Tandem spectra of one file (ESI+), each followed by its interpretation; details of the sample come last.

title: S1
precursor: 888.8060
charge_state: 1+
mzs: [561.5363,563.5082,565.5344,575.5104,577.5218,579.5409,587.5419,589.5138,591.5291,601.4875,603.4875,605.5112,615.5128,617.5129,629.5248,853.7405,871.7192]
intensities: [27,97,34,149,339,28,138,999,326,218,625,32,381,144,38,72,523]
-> The ion is C56H106NO6+. RT = 28.1 min

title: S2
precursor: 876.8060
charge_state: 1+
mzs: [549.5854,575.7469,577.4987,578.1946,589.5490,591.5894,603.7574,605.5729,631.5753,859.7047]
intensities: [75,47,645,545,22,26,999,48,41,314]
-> Ion formula probably C55H106NO6+. Much of the strong signal is not assigned to this ion. RT = 28.2 min

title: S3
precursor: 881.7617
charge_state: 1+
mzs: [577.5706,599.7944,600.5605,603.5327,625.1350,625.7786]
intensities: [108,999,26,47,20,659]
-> The ion is C55H102NaO6+. This scan alone may not settle the call. Much of the strong signal is not assigned to this ion. RT = 28.2 min

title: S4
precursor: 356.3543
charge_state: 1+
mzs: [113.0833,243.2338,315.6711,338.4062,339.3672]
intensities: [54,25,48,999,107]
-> The ion is C22H46NO2+. Much of the strong signal is not assigned to this ion. RT = 28.2 min

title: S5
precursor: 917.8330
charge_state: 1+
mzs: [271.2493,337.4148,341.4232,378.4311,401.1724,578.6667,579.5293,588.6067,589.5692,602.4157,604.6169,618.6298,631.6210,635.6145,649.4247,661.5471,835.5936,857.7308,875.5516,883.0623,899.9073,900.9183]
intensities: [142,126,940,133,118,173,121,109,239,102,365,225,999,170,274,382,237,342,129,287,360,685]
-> Ion formula probably C57H109N2O6+. Another ion of the same compound would help confirm this. RT = 28.2 min

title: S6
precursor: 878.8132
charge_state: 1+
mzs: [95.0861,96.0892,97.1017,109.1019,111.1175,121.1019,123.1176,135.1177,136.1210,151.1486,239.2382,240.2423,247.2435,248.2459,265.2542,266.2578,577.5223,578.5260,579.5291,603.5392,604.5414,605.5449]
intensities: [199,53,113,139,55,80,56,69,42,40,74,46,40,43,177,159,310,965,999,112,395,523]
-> Ion formula probably C55H106NO6+. The selected precursor is its M+2 isotope peak. RT = 28.2 min

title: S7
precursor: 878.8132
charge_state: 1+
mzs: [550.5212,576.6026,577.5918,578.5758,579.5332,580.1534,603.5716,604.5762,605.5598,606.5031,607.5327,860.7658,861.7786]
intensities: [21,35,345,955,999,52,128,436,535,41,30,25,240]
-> Ion formula probably C55H106NO6+. The selected precursor is its M+2 isotope peak. RT = 28.2 min

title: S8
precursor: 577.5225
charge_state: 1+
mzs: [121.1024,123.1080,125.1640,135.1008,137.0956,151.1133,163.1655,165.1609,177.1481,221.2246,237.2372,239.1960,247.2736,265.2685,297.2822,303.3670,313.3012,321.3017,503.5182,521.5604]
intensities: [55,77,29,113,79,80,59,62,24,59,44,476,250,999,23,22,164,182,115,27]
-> The ion is C37H69O4+. This scan alone may not settle the call. Much of the strong signal is not assigned to this ion. RT = 28.3 min

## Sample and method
Source: Homo sapiens
MS platform: LTQ Orbitrap Velos
Preparation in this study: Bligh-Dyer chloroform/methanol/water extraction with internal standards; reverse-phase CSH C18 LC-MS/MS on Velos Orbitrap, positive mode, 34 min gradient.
Sample metadata: time: 48 h; material: cells; treatment: viral protein NSP7 plasmid; strain: HEK293T
Dataset: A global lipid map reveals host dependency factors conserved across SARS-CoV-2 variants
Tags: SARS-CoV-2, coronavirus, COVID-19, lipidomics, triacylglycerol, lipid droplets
